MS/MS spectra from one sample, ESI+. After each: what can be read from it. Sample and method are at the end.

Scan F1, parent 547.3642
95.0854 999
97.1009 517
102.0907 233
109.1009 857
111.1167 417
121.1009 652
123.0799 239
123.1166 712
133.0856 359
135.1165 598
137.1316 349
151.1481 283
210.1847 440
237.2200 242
Low-mass fragments fit 151.1481 C11H19+, 137.1316 C10H17+, 135.1165 C10H15+, 123.1166 C9H15+, 121.1009 C9H13+, 111.1167 C8H15+, 109.1009 C8H13+, 97.1009 C7H13+, 95.0854 C7H11+. Eluted at 37.8 min.

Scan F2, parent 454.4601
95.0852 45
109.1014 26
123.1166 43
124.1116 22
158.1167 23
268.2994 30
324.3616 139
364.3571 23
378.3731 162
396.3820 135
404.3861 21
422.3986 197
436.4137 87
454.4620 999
Ion formula probably C29H60NO2+. Eluted at 37.8 min.

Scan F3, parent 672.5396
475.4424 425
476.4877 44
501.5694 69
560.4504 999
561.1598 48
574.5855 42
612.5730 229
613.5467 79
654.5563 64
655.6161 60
Likely inorganic or metal-containing ion. This scan alone may not settle the call. (p = 0.63). Eluted at 37.9 min.

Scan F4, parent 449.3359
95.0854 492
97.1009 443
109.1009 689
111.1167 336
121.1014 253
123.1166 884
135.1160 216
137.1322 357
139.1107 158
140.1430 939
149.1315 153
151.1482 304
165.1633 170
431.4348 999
Low-mass fragments fit 165.1633 C12H21+, 151.1482 C11H19+, 149.1315 C11H17+, 140.1430 C9H18N+, 137.1322 C10H17+, 135.1160 C10H15+, 123.1166 C9H15+, 121.1014 C9H13+, 111.1167 C8H15+, 109.1009 C8H13+, 97.1009 C7H13+, 95.0854 C7H11+. Eluted at 37.9 min.

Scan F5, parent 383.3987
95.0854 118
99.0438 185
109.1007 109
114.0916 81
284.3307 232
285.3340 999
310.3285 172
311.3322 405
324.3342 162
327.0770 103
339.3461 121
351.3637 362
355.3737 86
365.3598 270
Low-mass fragments fit 114.0916 C6H12NO+, 109.1007 C8H13+, 95.0854 C7H11+. Eluted at 38.0 min.

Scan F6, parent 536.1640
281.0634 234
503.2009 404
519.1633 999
Likely siloxane background ion. This scan alone may not settle the call. (p = 0.93). Eluted at 38.0 min.

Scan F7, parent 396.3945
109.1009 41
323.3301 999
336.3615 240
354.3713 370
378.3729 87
Ranked ion formulas (unconfirmed): C24H50N3O+ (score 0.21, explains 78%). Eluted at 38.2 min.

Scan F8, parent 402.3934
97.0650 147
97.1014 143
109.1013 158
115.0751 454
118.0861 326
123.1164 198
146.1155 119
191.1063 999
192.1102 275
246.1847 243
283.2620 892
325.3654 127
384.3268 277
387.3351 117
Low-mass fragments fit 123.1164 C9H15+, 118.0861 C5H12NO2+, 109.1013 C8H13+, 97.1014 C7H13+, 97.0650 C6H9O+. Ranked ion formulas (unconfirmed): C24H52NO3+ (score 0.19, explains 45%). Eluted at 38.2 min.

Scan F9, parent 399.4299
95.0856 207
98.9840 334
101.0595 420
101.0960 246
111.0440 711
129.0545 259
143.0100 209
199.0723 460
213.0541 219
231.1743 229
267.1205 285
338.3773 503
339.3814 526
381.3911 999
Low-mass fragments fit 95.0856 C7H11+. Eluted at 38.5 min.

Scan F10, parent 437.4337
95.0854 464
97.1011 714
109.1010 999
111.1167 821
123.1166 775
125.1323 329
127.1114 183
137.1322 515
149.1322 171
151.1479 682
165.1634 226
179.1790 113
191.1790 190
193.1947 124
Likely formula C29H56O2 ([M+H]+, ion C29H57O2+). (p = 0.86). Eluted at 38.6 min.
Assigned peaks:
- 193.1947 C14H25+
- 191.1790 C14H23+
- 179.1790 C13H23+
- 165.1634 C12H21+
- 151.1479 C11H19+
- 149.1322 C11H17+
- 137.1322 C10H17+
- 127.1114 C8H15O+
- 125.1323 C9H17+
- 123.1166 C9H15+
- 111.1167 C8H15+
- 109.1010 C8H13+
- 97.1011 C7H13+
- 95.0854 C7H11+

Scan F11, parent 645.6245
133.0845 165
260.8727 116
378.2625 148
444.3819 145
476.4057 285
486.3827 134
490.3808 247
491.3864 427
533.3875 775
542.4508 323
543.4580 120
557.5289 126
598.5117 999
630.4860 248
Ion formula probably C40H82N2NaO2+. This ion alone may not settle the call. Eluted at 38.6 min.

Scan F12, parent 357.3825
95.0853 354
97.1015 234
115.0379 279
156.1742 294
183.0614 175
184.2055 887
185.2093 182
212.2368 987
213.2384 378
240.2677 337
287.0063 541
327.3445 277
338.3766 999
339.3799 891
Low-mass fragments fit 156.1742 C10H22N+, 115.0379 C5H7O3+, 97.1015 C7H13+, 95.0853 C7H11+. Eluted at 38.6 min.

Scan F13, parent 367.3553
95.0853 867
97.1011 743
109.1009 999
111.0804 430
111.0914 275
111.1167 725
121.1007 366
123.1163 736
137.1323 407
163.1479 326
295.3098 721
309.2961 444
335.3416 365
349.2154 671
Low-mass fragments fit 163.1479 C12H19+, 137.1323 C10H17+, 123.1163 C9H15+, 121.1007 C9H13+, 111.1167 C8H15+, 111.0914 C6H11N2+, 111.0804 C7H11O+, 109.1009 C8H13+, 97.1011 C7H13+, 95.0853 C7H11+. Eluted at 38.7 min.

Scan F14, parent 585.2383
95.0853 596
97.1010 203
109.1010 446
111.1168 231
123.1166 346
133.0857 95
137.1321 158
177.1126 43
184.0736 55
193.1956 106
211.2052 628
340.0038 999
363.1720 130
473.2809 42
Low-mass fragments fit 137.1321 C10H17+, 123.1166 C9H15+, 111.1168 C8H15+, 109.1010 C8H13+, 97.1010 C7H13+, 95.0853 C7H11+. Eluted at 38.8 min.

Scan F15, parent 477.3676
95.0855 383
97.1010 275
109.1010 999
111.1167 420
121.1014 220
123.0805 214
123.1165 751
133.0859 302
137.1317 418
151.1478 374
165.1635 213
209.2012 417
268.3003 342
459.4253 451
Low-mass fragments fit 165.1635 C12H21+, 151.1478 C11H19+, 137.1317 C10H17+, 133.0859 C6H13O3+, 123.1165 C9H15+, 123.0805 C8H11O+, 121.1014 C9H13+, 111.1167 C8H15+, 109.1010 C8H13+, 97.1010 C7H13+, 95.0855 C7H11+. Commonly read as 133.0859 (polyethylene glycol unit), though other structures fit. Eluted at 39.0 min.

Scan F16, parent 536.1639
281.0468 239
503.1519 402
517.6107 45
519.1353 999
Likely siloxane background ion. This scan alone may not settle the call. (p = 0.93). Eluted at 39.0 min.

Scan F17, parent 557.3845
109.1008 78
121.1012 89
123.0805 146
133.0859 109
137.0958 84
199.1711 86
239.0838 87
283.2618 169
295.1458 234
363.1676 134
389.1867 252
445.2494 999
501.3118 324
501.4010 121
Low-mass fragments fit 133.0859 C6H13O3+, 123.0805 C8H11O+, 121.1012 C9H13+, 109.1008 C8H13+. Eluted at 39.1 min.

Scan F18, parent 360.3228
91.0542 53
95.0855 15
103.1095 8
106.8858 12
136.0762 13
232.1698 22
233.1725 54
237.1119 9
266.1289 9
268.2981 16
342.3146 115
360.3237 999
Low-mass fragments fit 136.0762 C8H10NO+, 95.0855 C7H11+, 91.0542 C7H7+. Commonly read as 91.0542 (benzyl or tropylium), though other structures fit. Eluted at 39.3 min.

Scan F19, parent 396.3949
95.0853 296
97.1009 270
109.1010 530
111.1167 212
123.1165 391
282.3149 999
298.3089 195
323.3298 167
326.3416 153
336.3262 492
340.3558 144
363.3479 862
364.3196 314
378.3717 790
Low-mass fragments fit 123.1165 C9H15+, 111.1167 C8H15+, 109.1010 C8H13+, 97.1009 C7H13+, 95.0853 C7H11+. Eluted at 39.4 min.

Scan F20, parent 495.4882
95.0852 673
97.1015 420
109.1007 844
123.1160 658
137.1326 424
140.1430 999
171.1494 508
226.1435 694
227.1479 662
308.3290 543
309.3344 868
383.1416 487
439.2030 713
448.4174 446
Low-mass fragments fit 171.1494 C9H19N2O+, 140.1430 C9H18N+, 137.1326 C10H17+, 123.1160 C9H15+, 109.1007 C8H13+, 97.1015 C7H13+, 95.0852 C7H11+. Eluted at 39.6 min.

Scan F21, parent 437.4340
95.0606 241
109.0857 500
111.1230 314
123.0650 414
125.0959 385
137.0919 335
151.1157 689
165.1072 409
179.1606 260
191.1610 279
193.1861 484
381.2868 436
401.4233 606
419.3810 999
Ion formula probably C29H57O2+. This scan alone may not settle the call. Some main peaks are unassigned, so the spectrum may be mixed. Eluted at 39.6 min.

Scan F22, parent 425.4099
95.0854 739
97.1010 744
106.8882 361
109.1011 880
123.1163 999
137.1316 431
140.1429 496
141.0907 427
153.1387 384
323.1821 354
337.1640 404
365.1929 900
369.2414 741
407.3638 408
Low-mass fragments fit 153.1387 C9H17N2+, 140.1429 C9H18N+, 137.1316 C10H17+, 123.1163 C9H15+, 109.1011 C8H13+, 97.1010 C7H13+, 95.0854 C7H11+. Eluted at 39.7 min.

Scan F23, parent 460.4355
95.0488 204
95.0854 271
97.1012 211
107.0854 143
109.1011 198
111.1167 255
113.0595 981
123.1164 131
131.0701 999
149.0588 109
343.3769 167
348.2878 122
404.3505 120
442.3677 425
Low-mass fragments fit 123.1164 C9H15+, 111.1167 C8H15+, 109.1011 C8H13+, 107.0854 C8H11+, 97.1012 C7H13+, 95.0854 C7H11+. Eluted at 39.7 min.

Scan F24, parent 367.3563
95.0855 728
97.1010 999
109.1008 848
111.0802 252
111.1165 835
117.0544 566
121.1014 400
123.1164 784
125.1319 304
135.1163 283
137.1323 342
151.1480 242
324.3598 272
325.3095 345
A weak lead: FA 24:1, C24H46O2, [M+H]+. (p = 0.51). Eluted at 39.8 min.
Assigned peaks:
- 325.3095 C21H41O2+ loss of C3H6
- 151.1480 C11H19+
- 137.1323 C10H17+
- 135.1163 C10H15+
- 125.1319 C9H17+
- 123.1164 C9H15+
- 121.1014 C9H13+
- 111.1165 C8H15+
- 111.0802 C7H11O+
- 109.1008 C8H13+
- 97.1010 C7H13+
- 95.0855 C7H11+

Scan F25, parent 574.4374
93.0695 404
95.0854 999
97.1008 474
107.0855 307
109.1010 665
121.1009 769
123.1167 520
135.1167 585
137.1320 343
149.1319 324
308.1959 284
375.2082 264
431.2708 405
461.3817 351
Low-mass fragments fit 149.1319 C11H17+, 137.1320 C10H17+, 135.1167 C10H15+, 123.1167 C9H15+, 121.1009 C9H13+, 109.1010 C8H13+, 107.0855 C8H11+, 97.1008 C7H13+, 95.0854 C7H11+, 93.0695 C7H9+. Eluted at 39.9 min.

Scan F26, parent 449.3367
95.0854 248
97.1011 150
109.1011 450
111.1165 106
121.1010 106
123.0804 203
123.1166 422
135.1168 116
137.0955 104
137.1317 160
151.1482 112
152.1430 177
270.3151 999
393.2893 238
Ranked ion formulas (unconfirmed): C26H45N2O4+ (score 0.64, explains 96%). Top candidate: [M+H]+ of C26H44N2O4. Assuming C26H45N2O4+: fragments: 270.3151 C18H40N+, 152.1430 C10H18N+, 151.1482 C11H19+, 137.1317 C10H17+, 137.0955 C9H13O+, 135.1168 C10H15+, 123.1166 C9H15+, 123.0804 C8H11O+, 121.1010 C9H13+, 111.1165 C8H15+, 109.1011 C8H13+, 97.1011 C7H13+, 95.0854 C7H11+. Eluted at 40.0 min.

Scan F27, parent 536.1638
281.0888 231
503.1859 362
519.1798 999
Likely siloxane background ion. This scan alone may not settle the call. (p = 0.93). Eluted at 40.4 min.

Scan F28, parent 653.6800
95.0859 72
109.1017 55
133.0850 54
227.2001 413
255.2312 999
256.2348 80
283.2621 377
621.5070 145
Ranked ion formulas (unconfirmed): C43H89O3+ (score 0.82, explains 66%). Top candidate: [M+H]+ of C43H88O3. Assuming C43H89O3+: assigned ions: 283.2621 C18H35O2+, 255.2312 C16H31O2+, 227.2001 C14H27O2+, 109.1017 C8H13+, 95.0859 C7H11+. Eluted at 40.4 min.

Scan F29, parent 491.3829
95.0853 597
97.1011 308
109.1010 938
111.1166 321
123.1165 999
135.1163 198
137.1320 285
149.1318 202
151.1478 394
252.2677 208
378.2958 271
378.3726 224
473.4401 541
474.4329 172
Low-mass fragments fit 151.1478 C11H19+, 149.1318 C11H17+, 137.1320 C10H17+, 135.1163 C10H15+, 123.1165 C9H15+, 111.1166 C8H15+, 109.1010 C8H13+, 97.1011 C7H13+, 95.0853 C7H11+. Ranked ion formulas (unconfirmed): C29H51N2O4+ (score 0.43, explains 77%). Eluted at 40.5 min.

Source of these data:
Sample origin: Homo sapiens
Instrument: LTQ Orbitrap Velos
Preparation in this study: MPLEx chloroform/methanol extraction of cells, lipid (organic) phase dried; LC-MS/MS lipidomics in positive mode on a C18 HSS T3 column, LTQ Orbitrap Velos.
Material: primary lung fibroblasts
Treatment: icMERS-CoV infection
Time: 48 h
Method: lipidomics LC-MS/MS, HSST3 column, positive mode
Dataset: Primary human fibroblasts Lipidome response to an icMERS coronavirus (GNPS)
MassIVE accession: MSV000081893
